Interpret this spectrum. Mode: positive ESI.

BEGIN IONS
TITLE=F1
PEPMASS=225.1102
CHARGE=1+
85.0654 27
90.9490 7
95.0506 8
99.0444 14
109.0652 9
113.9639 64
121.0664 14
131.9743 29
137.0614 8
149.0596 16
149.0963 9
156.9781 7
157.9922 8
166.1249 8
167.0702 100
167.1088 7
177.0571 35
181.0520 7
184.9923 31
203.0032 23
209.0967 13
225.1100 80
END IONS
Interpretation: Ion formula probably C10H18NaO4+. A better scan would help confirm this. RT 0.5 min.

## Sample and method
Species named by the depositors: Bike
Mass spectrometer: Q Exactive
Study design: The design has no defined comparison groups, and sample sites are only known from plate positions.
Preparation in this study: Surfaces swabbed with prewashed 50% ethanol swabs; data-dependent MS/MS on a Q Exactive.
This injection: extract: 50% ethanol swab; material: swab of bike, helmet or lock surface; setting: bike and helmet surfaces
Study: Wide MS Course Human Habitat Group 1
MassIVE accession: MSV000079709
